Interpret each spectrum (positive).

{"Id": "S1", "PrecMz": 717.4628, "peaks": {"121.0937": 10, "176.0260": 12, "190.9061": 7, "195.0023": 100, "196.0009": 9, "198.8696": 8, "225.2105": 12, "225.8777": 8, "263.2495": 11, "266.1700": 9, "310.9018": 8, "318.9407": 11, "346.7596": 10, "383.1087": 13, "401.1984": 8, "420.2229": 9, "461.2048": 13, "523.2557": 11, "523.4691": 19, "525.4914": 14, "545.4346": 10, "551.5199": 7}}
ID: Tentative composition C36H71NaO10P+. RT = 12.1 min.
Fragment ions: 525.4914: C33H65O4+; 195.0023: C3H9NaO6P+

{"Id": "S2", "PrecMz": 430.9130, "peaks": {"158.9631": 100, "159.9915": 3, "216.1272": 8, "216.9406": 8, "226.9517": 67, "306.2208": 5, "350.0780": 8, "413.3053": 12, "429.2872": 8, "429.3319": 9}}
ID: Reads as salt cluster ion (C6O6F9Na4+). RT = 12.2 min

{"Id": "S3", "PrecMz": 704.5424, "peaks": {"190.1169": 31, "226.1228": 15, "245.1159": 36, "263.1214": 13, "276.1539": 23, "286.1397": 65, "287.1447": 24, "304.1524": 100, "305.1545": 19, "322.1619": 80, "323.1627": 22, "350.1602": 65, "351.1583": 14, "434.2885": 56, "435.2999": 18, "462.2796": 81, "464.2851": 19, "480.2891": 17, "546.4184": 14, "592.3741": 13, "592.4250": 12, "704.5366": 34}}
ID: Tentative composition C42H74NO7+. A better scan would help confirm this. RT = 10.2 min.
Fragment ions: 592.4250: C34H58NO7+; 546.4184: C33H56NO5+; 435.2999: C25H41NO5+•; 434.2885: C25H40NO5+; 351.1583: C22H23O4+; 350.1602: C18H24NO6+; 286.1397: C14H22O6+•; 245.1159: C15H17O3+; 226.1228: C15H16NO+

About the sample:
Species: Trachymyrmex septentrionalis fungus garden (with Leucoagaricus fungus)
Acquired on: maXis
Study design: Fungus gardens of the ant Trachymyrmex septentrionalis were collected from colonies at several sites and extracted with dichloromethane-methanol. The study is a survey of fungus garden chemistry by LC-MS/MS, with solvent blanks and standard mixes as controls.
Extract: dichloromethane-methanol 2:1
Setting: North Carolina (colony collection site)
Material: fungus garden
Latitude and longitude as deposited: 34.41 N, 78.98 W
Method: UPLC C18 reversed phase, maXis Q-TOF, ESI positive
Health: healthy
Title: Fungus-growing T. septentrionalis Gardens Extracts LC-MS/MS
Keywords: Trachymyrmex septentrionalis
